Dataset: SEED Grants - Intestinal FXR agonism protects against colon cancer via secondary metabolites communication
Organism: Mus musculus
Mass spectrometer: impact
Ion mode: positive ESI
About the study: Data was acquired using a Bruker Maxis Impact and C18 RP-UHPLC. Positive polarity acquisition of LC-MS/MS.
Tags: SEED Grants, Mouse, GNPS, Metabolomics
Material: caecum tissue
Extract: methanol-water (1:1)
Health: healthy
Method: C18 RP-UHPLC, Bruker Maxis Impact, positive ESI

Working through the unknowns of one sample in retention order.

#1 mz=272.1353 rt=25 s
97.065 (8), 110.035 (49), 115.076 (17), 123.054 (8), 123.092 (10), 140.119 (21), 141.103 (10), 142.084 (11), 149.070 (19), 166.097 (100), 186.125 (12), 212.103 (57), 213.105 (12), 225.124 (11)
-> Tentative composition C10H18N5O4+.
Annotated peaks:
  m/z 97.065 C6H9O+
  m/z 110.035 C4H4N3O+
  m/z 115.076 C6H11O2+
  m/z 123.092 C7H11N2+
  m/z 140.119 C7H14N3+
  m/z 141.103 C7H13N2O+
  m/z 149.070 C8H9N2O+
  m/z 166.097 C8H12N3O+
  m/z 212.103 C9H14N3O3+ (loss of CH4N2O)

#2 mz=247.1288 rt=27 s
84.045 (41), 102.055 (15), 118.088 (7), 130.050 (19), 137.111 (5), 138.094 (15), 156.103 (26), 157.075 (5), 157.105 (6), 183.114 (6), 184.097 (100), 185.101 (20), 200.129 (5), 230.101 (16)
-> C10H19N2O5+; most likely C10H18N2O5 as [M+H]+. No structure assigned. Likely class: Carboxylic acids and derivatives. This scan alone may not settle the call.
Annotated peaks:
  m/z 102.055 C4H8NO2+
  m/z 130.050 C5H8NO3+
  m/z 184.097 C9H14NO3+ (loss of CH5NO2)
Candidates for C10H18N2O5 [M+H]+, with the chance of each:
  gamma-glutamylvaline, CC(C)C(NC(=O)CCC(N)C(=O)O)C(=O)O: 0.33
  2-amino-5-[[(1S)-1-carboxybutyl]amino]-5-oxopentanoic acid, CCCC(NC(=O)CCC(N)C(=O)O)C(=O)O: 0.12
  none of these: 0.55

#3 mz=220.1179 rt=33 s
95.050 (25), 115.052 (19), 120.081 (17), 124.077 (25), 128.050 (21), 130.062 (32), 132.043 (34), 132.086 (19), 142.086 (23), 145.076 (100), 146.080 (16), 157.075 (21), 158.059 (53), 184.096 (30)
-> Tentative composition C9H18NO5+.

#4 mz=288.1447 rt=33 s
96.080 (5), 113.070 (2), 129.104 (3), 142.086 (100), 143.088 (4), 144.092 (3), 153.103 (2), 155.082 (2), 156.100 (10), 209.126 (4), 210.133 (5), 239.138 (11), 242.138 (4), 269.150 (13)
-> Tentative composition C13H22NO6+. This scan alone may not settle the call.
Annotated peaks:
  m/z 96.080 C6H10N+
  m/z 142.086 C7H12NO2+
  m/z 242.138 C12H20NO4+ (loss of CH2O2)

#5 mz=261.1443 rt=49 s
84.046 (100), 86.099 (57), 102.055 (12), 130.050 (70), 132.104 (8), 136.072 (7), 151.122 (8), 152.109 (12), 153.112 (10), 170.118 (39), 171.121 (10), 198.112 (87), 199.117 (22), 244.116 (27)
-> Composition C11H21N2O5+; not identified further. This scan alone may not settle the call.

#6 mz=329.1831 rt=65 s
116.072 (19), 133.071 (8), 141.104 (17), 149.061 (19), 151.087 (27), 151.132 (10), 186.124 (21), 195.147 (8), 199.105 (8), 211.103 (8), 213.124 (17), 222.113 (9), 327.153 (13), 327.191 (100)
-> Fragments with one fitting formula: 151.087 C8H11N2O+. No formula scored well. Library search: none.

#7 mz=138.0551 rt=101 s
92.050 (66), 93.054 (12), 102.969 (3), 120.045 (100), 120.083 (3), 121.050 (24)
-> Composition C7H8NO2+; not identified further. This scan alone may not settle the call.
Annotated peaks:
  m/z 92.050 C6H6N+ (loss of CH2O2)
  m/z 120.045 C7H6NO+ (loss of H2O)

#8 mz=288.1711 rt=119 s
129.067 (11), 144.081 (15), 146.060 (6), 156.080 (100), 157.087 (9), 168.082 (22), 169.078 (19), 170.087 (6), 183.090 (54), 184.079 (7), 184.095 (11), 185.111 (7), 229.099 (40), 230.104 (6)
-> C16H22N3O2+; most likely C16H21N3O2 as [M+H]+. No structure assigned. This scan alone may not settle the call.
Annotated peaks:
  m/z 144.081 C10H10N+
  m/z 146.060 C9H8NO+
  m/z 156.080 C11H10N+
  m/z 168.082 C12H10N+

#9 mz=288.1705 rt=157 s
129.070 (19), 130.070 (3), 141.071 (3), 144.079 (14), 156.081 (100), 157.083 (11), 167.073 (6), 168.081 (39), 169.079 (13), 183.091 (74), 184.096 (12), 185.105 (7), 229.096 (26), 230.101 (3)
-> Tentative composition C16H22N3O2+.
Annotated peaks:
  m/z 129.070 C10H9+
  m/z 156.081 C11H10N+
  m/z 168.081 C12H10N+
  m/z 183.091 C12H11N2+
  m/z 229.096 C13H13N2O2+ (loss of C3H9N)

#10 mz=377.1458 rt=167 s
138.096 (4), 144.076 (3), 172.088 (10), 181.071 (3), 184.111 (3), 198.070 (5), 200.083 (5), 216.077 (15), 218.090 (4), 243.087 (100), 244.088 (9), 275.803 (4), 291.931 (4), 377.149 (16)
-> [M+H]+ of C17H20N4O6; best candidate, uncertain: Riboflavin, Cc1cc2nc3c(=O)[nH]c(=O)nc-3n(CC(O)C(O)C(O)CO)c2cc1C.
Annotated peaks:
  m/z 172.088 C10H10N3+
  m/z 216.077 C11H10N3O2+
  m/z 377.149 C17H21N4O6+ (precursor)
Candidates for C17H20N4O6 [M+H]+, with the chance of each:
  Riboflavin, Cc1cc2nc3c(=O)[nH]c(=O)nc-3n(CC(O)C(O)C(O)CO)c2cc1C: 0.58
  Cc1ccc2c(nc3c(=O)[nH]c(=O)nc-3n2CC(O)C(O)C(O)CO)c1C: 0.06
  none of these: 0.36

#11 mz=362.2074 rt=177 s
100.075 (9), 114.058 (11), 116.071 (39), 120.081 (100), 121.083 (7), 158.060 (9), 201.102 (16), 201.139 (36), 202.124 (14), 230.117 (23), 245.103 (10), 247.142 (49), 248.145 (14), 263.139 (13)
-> Tentatively Val-Phe-Pro, CC(C)C(N)C(=O)NC(Cc1ccccc1)C(=O)N1CCCC1C(=O)O or a related isomer (C19H27N3O4, [M+H]+).
Annotated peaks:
  m/z 100.075 C5H10NO+
  m/z 116.071 C5H10NO2+
  m/z 120.081 C8H10N+
  m/z 158.060 C10H8NO+
  m/z 201.102 C12H13N2O+
  m/z 201.139 C13H17N2+
  m/z 230.117 C14H16NO2+
  m/z 263.139 C14H19N2O3+ (loss of C5H9NO)
Candidates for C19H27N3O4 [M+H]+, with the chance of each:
  Val-Phe-Pro, CC(C)C(N)C(=O)NC(Cc1ccccc1)C(=O)N1CCCC1C(=O)O: 0.07
  Phe-Val-Pro, CC(C)C(NC(=O)C(N)Cc1ccccc1)C(=O)N1CCCC1C(=O)O: 0.05
  none of these: 0.88

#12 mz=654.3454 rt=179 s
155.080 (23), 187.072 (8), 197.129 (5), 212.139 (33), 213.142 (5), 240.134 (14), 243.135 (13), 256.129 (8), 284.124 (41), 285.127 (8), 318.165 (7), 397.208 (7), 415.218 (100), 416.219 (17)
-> No formula scored well. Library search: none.

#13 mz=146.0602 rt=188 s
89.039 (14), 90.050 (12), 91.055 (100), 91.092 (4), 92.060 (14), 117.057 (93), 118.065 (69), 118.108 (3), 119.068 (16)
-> Composition C9H8NO+; not identified further.
Annotated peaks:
  m/z 89.039 C7H5+ (loss of C2H3NO)
  m/z 117.057 C8H7N+•
  m/z 118.065 C8H8N+ (loss of CO)

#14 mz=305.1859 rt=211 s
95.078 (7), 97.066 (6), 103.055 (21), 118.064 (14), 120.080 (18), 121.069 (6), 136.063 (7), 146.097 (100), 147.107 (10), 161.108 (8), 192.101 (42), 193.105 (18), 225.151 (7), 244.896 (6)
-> C17H25N2O3+; most likely C17H24N2O3 as [M+H]+. No structure assigned.
Annotated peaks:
  m/z 103.055 C8H7+
  m/z 146.097 C10H12N+
  m/z 161.108 C10H13N2+

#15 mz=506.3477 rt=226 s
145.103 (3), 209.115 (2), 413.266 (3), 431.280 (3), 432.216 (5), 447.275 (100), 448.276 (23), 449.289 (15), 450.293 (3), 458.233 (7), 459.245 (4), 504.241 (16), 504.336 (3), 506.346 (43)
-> Tentative composition C29H48NO6+.
Annotated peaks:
  m/z 447.275 C26H39O6+ (loss of C3H9N)
  m/z 449.289 C26H41O6+ (loss of C3H7N)
  m/z 506.346 C29H48NO6+ (precursor)

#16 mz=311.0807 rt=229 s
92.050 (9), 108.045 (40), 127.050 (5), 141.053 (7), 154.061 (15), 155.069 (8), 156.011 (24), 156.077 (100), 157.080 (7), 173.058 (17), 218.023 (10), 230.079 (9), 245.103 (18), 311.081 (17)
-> Likely Sulfadimethoxine, COc1cc(NS(=O)(=O)c2ccc(N)cc2)nc(OC)n1 (C12H14N4O4S, [M+H]+).
Annotated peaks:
  m/z 92.050 C6H6N+ (*c1ccc(N)cc1)
  m/z 108.045 C6H6NO+
  m/z 127.050 C5H7N2O2+
  m/z 154.061 C6H8N3O2+ (*Nc1cc(OC)nc(OC)n1)
  m/z 156.011 C6H6NO2S+ (*S(=O)(=O)c1ccc(N)cc1)
  m/z 156.077 C6H10N3O2+ (*Nc1cc(OC)nc(OC)n1)
  m/z 173.058 C9H7N3O+•
  m/z 218.023 C6H8N3O4S+ (*S(=O)(=O)Nc1cc(OC)nc(OC)n1)
  m/z 245.103 C12H13N4O2+ (loss of H2O2S)
  m/z 311.081 C12H15N4O4S+ (precursor)
Candidates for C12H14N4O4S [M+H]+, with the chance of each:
  Sulfadimethoxine, COc1cc(NS(=O)(=O)c2ccc(N)cc2)nc(OC)n1: 0.78
  sulphamoprine, COc1cc(OC)nc(NS(=O)(=O)c2ccc(N)cc2)n1: 0.09
  Sulfadoxine, COc1ncnc(NS(=O)(=O)c2ccc(N)cc2)c1OC: 0.05
  none of these: 0.08

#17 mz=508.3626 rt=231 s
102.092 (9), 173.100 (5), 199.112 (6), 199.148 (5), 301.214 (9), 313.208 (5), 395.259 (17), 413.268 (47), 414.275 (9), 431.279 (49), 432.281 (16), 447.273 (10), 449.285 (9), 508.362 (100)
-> Tentative composition C29H50NO6+.
Annotated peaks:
  m/z 199.112 C14H15O+
  m/z 199.148 C15H19+
  m/z 395.259 C26H35O3+
  m/z 413.268 C26H37O4+ (loss of C3H13NO2)
  m/z 414.275 C26H38O4+•
  m/z 431.279 C26H39O5+ (loss of C3H11NO)
  m/z 508.362 C29H50NO6+ (precursor)

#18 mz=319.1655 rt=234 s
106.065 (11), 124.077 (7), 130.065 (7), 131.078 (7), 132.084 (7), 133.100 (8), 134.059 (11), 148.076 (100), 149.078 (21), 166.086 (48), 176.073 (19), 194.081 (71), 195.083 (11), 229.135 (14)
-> C17H23N2O4+; most likely C17H22N2O4 as [M+H]+. No structure assigned.
Annotated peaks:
  m/z 106.065 C7H8N+
  m/z 130.065 C9H8N+
  m/z 134.059 C8H8NO+
  m/z 148.076 C9H10NO+
  m/z 166.086 C9H12NO2+
  m/z 194.081 C10H12NO3+

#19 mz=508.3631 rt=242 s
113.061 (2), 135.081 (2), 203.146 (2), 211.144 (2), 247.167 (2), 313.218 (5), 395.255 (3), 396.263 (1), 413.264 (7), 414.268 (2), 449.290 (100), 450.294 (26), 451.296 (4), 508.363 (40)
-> Tentative composition C29H50NO6+. This scan alone may not settle the call.
Annotated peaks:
  m/z 449.290 C26H41O6+ (loss of C3H9N)
  m/z 508.363 C29H50NO6+ (precursor)

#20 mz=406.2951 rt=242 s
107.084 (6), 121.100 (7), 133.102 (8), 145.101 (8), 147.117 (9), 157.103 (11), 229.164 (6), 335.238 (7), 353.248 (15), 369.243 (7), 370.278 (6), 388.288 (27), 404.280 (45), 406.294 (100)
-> Composition C24H40NO4+; not identified further.

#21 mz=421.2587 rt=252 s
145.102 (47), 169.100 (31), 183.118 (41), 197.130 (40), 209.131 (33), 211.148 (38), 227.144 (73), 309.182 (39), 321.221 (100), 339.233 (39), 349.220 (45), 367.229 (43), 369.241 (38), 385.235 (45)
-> Composition C24H37O6+; not identified further. This scan alone may not settle the call.

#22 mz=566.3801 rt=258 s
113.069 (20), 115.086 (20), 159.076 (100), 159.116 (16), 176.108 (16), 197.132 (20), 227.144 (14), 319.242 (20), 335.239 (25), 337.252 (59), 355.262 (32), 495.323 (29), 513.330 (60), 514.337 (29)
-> C30H52N3O7+; most likely C30H51N3O7 as [M+H]+. No structure assigned.
Annotated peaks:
  m/z 115.086 C5H11N2O+
  m/z 159.076 C6H11N2O3+
  m/z 159.116 C12H15+
  m/z 176.108 C11H14NO+
  m/z 197.132 C15H17+
  m/z 495.323 C30H43N2O4+ (loss of H9NO3)
  m/z 513.330 C30H45N2O5+ (loss of 2 H2O + NH3)

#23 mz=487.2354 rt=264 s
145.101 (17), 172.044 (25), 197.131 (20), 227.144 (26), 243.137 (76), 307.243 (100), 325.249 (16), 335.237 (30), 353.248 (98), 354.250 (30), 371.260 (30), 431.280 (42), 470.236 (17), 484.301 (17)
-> Tentative composition C24H39O8S+.

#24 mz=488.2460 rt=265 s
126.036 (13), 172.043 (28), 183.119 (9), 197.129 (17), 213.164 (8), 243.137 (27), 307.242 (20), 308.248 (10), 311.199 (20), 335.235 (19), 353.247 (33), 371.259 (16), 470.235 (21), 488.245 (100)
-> Precursor loses H2O to 470.235. No formula scored well. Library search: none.

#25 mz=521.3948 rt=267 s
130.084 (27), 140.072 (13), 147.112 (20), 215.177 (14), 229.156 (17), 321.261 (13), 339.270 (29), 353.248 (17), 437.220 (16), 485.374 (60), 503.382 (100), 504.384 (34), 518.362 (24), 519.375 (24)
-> C30H53N2O5+; most likely C30H52N2O5 as [M+H]+. No structure assigned.

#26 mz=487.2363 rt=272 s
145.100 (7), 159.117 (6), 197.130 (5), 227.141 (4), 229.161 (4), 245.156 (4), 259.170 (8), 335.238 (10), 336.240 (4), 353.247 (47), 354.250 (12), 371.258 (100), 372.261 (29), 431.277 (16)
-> Tentative composition C24H39O8S+. This scan alone may not settle the call. Some main peaks are unassigned, so the spectrum may be mixed.

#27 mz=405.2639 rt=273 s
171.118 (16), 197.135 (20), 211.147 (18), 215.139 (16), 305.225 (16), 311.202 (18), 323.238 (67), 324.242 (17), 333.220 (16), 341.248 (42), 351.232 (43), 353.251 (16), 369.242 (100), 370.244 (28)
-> C24H37O5+; most likely C24H36O5 as [M+H]+. No structure assigned.

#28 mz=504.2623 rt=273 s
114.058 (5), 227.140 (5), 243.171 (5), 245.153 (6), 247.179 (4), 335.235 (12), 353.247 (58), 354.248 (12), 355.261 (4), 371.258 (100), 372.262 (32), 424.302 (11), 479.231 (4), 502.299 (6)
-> Composition C24H42NO8S+; not identified further. This scan alone may not settle the call.

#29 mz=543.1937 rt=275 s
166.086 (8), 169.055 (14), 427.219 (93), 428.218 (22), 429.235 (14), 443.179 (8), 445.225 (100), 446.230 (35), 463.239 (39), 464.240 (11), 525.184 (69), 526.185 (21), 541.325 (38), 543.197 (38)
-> Precursor loses H2O to 525.184. Fragments with one fitting formula: 166.086 C9H12NO2+. Tentative formulas, best first: C23H35N4O7S2+ (80% of fragment height). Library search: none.
